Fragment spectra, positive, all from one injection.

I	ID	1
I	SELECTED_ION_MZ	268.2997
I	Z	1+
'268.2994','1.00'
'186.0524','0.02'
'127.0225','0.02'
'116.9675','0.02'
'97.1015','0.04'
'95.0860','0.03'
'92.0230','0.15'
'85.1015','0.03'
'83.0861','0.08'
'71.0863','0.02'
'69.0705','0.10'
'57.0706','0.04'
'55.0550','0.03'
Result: Ion formula C18H38N+; adduct and structure open. (p = 1.00). tR 13.0 min.
Assigned peaks: 268.2994 C18H38N+ precursor; 97.1015 C7H13+; 95.0860 C7H11+; 85.1015 C6H13+; 83.0861 C6H11+; 71.0863 C5H11+; 69.0705 C5H9+; 57.0706 C4H9+; 55.0550 C4H7+

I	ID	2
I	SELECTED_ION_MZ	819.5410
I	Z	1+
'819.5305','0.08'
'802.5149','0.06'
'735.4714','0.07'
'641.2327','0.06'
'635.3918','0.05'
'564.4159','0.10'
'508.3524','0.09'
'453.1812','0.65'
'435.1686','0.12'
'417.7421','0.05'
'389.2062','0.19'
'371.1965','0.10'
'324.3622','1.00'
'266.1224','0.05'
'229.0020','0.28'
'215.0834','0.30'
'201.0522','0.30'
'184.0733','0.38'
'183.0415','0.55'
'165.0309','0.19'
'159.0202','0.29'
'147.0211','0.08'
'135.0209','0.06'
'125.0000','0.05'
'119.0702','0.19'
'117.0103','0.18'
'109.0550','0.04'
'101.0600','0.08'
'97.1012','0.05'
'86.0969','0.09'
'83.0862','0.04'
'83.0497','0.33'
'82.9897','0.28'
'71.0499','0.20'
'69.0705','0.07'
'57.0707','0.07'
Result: Low-mass fragments fit 119.0702 C5H11O3+, 101.0600 C5H9O2+, 97.1012 C7H13+, 86.0969 C5H12N+, 83.0497 C5H7O+, 71.0499 C4H7O+, 69.0705 C5H9+. No confident formula. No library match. tR 11.4 min.

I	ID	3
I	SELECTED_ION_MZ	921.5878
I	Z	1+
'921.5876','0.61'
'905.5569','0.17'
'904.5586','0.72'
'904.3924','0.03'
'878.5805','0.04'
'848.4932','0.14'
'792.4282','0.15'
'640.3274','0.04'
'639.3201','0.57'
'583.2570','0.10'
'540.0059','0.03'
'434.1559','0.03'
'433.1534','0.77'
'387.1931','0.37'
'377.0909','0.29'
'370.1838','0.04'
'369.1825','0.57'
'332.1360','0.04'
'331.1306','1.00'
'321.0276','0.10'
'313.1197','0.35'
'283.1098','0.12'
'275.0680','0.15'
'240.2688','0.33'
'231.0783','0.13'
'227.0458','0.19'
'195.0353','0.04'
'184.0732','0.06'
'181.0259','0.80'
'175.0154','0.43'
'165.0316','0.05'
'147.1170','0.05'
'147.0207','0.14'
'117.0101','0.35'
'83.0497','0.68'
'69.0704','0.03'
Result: Low-mass fragments fit 147.1170 C11H15+, 83.0497 C5H7O+. No confident formula. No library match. tR 12.2 min.

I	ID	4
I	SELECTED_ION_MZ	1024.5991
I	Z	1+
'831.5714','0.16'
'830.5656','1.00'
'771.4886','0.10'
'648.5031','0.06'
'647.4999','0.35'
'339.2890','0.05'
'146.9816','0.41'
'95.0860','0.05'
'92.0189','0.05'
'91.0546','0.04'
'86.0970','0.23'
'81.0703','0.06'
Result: Low-mass fragments fit 86.0970 C5H12N+, 81.0703 C6H9+. Often a marker: 86.0970 (leucine or isoleucine immonium); isomers are possible. No confident formula. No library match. tR 13.9 min.

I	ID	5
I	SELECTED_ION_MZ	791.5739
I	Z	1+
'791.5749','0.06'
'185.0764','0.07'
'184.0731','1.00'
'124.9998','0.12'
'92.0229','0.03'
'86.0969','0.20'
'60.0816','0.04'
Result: A weak lead: PC O-38:7, C46H80NO7P, [M+H]+. What was isolated is the M+1 isotope of that ion. (p = 0.67). tR 14.1 min.

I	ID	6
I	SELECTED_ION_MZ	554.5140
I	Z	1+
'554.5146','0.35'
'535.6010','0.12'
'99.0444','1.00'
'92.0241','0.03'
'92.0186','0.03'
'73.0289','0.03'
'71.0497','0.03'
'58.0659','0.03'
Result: Low-mass fragments fit 99.0444 C5H7O2+. Tentative formulas, best first: C34H68NO4+ 0.84. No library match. tR 13.3 min.

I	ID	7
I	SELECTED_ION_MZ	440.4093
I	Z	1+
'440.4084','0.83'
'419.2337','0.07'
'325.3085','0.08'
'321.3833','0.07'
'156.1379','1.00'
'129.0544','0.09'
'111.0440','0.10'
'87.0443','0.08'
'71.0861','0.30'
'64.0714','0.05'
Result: C27H54NO3+; most likely C27H53NO3 as [M+H]+. No structure assigned. Class: Fatty Acyls. (p = 0.89). tR 12.9 min.
Assigned peaks: 440.4084 C27H54NO3+ precursor; 156.1379 C9H18NO+; 129.0544 C6H9O3+; 111.0440 C6H7O2+; 87.0443 C4H7O2+; 71.0861 C5H11+

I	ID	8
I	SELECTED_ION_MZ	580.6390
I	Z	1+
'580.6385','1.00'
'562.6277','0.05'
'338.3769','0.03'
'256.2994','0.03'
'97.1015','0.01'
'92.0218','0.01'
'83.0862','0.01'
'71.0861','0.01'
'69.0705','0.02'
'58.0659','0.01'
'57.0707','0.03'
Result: Ion formula C39H82NO+; adduct and structure open. tR 12.0 min.

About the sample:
Source: Homo sapiens
MS platform: Q-Exactive MS
Study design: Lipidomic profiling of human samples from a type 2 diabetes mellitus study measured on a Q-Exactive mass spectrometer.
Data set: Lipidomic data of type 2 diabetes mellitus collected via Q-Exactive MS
